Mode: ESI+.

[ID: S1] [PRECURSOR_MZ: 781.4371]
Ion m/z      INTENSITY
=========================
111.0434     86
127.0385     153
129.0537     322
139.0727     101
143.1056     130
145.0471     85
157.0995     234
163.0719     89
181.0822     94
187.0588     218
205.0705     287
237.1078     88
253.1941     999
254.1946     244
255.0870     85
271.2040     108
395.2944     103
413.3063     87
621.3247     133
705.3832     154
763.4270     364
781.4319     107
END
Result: Fragments with one fitting formula: 157.0995 C12H13+, 143.1056 C8H15O2+, 129.0537 C6H9O3+, 111.0434 C6H7O2+. Observed at 4.2 min.

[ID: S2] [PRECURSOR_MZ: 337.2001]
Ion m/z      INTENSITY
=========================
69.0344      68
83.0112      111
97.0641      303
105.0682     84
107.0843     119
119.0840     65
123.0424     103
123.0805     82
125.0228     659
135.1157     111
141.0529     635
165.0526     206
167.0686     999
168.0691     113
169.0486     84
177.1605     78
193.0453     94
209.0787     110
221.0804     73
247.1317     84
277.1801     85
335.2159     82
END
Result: Tentatively CCC(C)C=C(C)CCC(=O)CC(O)Cc1cc(O)c(C)c(=O)o1 (C19H28O5, [M+H]+). Observed at 4.3 min.
Peak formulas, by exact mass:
  83.0112 C4H3O2+
  97.0641 C6H9O+
  105.0682 C8H9+
  107.0843 C8H11+
  119.0840 C9H11+
  125.0228 C6H5O3+
  135.1157 C10H15+
  141.0529 C7H9O3+
  165.0526 C9H9O3+
  167.0686 C9H11O3+
  169.0486 C8H9O4+
Ranked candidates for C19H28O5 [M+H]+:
  CCC(C)C=C(C)CCC(=O)CC(O)Cc1cc(O)c(C)c(=O)o1 (0.65)
  other (0.35)

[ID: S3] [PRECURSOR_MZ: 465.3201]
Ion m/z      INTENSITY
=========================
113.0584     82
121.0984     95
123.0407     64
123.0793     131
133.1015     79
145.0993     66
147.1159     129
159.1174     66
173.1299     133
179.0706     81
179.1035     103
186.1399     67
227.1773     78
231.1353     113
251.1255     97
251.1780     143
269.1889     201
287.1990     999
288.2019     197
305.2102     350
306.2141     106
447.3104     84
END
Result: Tentative composition C27H45O6+. This ion alone may not settle the call. Observed at 4.4 min.
Peak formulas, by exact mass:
  113.0584 C6H9O2+
  123.0793 C8H11O+
  145.0993 C11H13+
  147.1159 C11H15+
  173.1299 C13H17+
  227.1773 C17H23+
  231.1353 C15H19O2+
  251.1255 C14H19O4+
  251.1780 C19H23+
  287.1990 C19H27O2+

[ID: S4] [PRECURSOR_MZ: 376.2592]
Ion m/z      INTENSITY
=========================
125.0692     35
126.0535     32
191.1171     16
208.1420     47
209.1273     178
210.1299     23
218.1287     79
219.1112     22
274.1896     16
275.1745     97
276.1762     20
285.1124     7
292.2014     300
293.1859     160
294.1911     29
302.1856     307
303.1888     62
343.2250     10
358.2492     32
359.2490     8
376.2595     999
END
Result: Tentative formulas, best first: C21H34N3O3+ 0.86. Top candidate: [M+H]+ of C21H33N3O3. If C21H34N3O3+: fragment formulas: 274.1896 C16H24N3O+, 219.1112 C12H15N2O2+, 209.1273 C11H17N2O2+, 208.1420 C11H18N3O+, 126.0535 C6H8NO2+, 125.0692 C6H9N2O+. Observed at 4.4 min.

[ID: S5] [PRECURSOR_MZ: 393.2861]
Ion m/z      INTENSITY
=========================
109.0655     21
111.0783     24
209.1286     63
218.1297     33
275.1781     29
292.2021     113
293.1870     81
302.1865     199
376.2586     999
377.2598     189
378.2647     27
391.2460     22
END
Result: Tentative composition C21H37N4O3+. This ion alone may not settle the call. Observed at 4.4 min.

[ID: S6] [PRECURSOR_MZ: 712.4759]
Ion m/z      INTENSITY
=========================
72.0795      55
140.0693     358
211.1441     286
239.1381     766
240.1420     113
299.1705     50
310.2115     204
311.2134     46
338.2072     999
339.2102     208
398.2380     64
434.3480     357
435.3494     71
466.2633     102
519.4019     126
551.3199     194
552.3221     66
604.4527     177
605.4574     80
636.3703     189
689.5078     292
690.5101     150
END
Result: Fragments with one fitting formula: 140.0693 C7H10NO2+, 72.0795 C4H10N+. Observed at 4.5 min.

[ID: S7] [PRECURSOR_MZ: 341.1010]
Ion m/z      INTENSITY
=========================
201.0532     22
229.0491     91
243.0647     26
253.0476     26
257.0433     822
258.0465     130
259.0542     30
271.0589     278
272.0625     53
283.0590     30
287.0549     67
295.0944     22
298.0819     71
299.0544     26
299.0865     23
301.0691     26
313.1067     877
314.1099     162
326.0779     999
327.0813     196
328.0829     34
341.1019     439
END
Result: Tentative composition C19H17O6+. This ion alone may not settle the call. Observed at 4.6 min.

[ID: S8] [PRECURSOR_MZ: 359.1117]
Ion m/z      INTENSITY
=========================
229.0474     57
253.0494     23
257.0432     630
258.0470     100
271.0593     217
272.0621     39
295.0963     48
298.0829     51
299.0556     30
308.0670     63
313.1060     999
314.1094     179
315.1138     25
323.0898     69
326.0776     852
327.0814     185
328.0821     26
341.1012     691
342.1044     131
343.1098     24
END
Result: Tentative composition C19H19O7+. This ion alone may not settle the call. Observed at 4.6 min.

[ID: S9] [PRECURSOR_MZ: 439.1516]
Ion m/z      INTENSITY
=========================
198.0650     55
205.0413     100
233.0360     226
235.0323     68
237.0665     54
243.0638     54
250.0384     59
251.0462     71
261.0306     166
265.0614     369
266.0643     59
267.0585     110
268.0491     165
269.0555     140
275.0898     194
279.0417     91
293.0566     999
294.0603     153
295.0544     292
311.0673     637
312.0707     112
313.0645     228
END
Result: Tentative composition C26H24NaO5+. This ion alone may not settle the call. Observed at 4.7 min.
Peak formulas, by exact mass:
  243.0638 C14H11O4+
  269.0555 C17H10NaO2+
  275.0898 C15H15O5+
  295.0544 C15H12NaO5+
  311.0673 C21H11O3+

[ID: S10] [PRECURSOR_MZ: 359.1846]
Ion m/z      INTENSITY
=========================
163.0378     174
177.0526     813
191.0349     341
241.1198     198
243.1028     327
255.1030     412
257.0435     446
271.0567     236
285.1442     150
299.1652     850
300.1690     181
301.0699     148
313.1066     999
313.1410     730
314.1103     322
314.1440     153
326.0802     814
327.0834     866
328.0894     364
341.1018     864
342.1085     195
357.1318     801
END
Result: Tentative composition C21H27O5+. Some main peaks are unassigned, so the spectrum may be mixed. Observed at 4.7 min.

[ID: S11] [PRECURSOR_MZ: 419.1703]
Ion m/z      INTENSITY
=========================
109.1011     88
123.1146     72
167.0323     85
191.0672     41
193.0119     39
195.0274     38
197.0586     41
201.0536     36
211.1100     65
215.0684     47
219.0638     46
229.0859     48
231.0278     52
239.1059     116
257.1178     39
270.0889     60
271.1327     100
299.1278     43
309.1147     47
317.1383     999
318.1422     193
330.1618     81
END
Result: Tentative composition C22H27O8+. A better scan would help confirm this. Observed at 4.8 min.

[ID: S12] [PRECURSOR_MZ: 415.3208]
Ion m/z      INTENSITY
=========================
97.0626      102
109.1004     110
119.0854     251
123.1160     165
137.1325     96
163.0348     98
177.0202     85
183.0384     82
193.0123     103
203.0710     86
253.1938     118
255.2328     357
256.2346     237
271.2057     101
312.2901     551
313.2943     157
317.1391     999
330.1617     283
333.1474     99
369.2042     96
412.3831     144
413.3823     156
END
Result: Fragments with one fitting formula: 123.1160 C9H15+, 109.1004 C8H13+. Observed at 4.8 min.

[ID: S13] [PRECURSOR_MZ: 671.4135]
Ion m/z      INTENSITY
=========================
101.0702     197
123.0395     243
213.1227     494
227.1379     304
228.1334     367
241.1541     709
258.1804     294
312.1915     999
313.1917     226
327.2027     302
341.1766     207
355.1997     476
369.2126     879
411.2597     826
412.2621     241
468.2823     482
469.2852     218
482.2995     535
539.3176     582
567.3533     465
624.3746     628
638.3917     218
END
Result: Fragments with one fitting formula: 101.0702 C4H9N2O+. Observed at 4.8 min.

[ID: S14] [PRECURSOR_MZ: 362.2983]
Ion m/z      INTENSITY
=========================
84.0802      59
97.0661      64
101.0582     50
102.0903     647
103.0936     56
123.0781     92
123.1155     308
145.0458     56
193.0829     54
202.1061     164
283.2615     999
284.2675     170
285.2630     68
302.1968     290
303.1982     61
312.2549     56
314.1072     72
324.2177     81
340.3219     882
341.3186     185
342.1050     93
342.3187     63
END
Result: Fragments with one fitting formula: 123.1155 C9H15+, 102.0903 C5H12NO+, 84.0802 C5H10N+. Observed at 4.9 min.

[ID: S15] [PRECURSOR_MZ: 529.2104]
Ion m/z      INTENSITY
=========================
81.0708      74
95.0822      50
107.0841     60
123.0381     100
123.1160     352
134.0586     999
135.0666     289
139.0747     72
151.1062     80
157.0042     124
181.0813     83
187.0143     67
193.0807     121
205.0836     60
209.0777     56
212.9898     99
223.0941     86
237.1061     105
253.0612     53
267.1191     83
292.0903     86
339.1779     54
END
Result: [M+Na]+ of C32H30N2O4, probably Asperphenamate, O=C(NC(COC(=O)C(Cc1ccccc1)NC(=O)c1ccccc1)Cc1ccccc1)c1ccccc1. A better scan would help confirm this. Observed at 5.0 min.
Peak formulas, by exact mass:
  107.0841 C8H11+
  123.1160 C9H15+
  134.0586 C8H8NO+
  135.0666 C8H9NO+•
  139.0747 C8H11O2+
  151.1062 C5H15N2O3+
  181.0813 C8H14NaO3+
  193.0807 C9H14NaO3+
  205.0836 C12H13O3+
  223.0941 C12H15O4+
Ranked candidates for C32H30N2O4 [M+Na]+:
  Asperphenamate, O=C(NC(COC(=O)C(Cc1ccccc1)NC(=O)c1ccccc1)Cc1ccccc1)c1ccccc1 (0.77)
  other (0.23)

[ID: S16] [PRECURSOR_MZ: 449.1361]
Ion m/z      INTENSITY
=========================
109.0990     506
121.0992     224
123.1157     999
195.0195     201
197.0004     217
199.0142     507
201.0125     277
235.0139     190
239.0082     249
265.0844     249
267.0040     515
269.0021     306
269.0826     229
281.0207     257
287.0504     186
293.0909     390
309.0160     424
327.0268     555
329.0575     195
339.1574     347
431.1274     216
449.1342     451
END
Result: Fragments with one fitting formula: 123.1157 C9H15+. Observed at 5.0 min.

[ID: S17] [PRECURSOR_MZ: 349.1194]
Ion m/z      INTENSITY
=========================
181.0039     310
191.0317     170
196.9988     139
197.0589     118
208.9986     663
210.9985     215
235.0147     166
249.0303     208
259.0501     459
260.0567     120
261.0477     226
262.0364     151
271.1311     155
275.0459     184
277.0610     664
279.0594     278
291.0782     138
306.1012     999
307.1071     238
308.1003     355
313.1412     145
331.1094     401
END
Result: Mass differences fit HCl to 313.1412. Observed at 5.0 min.

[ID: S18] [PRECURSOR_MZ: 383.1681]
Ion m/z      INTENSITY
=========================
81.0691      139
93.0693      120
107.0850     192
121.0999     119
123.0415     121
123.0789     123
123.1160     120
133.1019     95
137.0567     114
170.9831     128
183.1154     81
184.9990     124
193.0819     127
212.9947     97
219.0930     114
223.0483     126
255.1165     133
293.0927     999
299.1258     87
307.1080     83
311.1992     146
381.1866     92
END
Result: Fragments with one fitting formula: 123.1160 C9H15+, 121.0999 C9H13+, 107.0850 C8H11+, 93.0693 C7H9+, 81.0691 C6H9+. Observed at 5.0 min.

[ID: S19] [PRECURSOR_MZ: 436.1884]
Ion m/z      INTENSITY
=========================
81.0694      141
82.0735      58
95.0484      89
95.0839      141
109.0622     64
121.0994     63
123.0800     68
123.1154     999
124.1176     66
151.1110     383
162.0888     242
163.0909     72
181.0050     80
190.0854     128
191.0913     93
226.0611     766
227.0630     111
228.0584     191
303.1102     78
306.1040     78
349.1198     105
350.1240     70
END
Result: Fragments with one fitting formula: 123.1154 C9H15+, 121.0994 C9H13+, 95.0484 C6H7O+, 81.0694 C6H9+. Observed at 5.0 min.

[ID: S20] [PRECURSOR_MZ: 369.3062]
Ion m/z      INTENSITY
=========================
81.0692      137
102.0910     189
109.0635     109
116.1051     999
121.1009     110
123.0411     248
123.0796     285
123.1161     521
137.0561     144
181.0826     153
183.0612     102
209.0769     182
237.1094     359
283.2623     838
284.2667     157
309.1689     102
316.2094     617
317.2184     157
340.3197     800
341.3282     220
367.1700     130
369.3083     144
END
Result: Fragments with one fitting formula: 123.1161 C9H15+, 123.0796 C8H11O+, 109.0635 C7H9O+, 102.0910 C5H12NO+, 81.0692 C6H9+. Observed at 5.1 min.

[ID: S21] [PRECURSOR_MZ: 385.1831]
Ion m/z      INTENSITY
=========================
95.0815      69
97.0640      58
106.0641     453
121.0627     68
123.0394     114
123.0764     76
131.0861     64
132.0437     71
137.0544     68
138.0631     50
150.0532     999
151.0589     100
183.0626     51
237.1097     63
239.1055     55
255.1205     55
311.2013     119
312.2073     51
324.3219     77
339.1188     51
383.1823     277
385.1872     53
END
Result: Fragments with one fitting formula: 106.0641 C7H8N+, 97.0640 C6H9O+. Observed at 5.2 min.

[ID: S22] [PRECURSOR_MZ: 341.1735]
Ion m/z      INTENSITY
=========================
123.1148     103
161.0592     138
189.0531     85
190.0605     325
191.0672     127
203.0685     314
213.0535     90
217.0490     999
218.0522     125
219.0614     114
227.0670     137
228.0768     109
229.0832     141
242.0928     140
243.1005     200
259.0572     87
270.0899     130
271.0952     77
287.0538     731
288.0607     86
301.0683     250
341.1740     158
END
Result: C21H25O4+; most likely C21H24O4 as [M+H]+. No structure assigned. Observed at 5.2 min.

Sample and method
Listed for the study as a whole: Acremonium antarcticum, Acremonium blochii, Acremonium furcatum, Acremonium persicinum
Mass spectrometer: impact HD
Preparation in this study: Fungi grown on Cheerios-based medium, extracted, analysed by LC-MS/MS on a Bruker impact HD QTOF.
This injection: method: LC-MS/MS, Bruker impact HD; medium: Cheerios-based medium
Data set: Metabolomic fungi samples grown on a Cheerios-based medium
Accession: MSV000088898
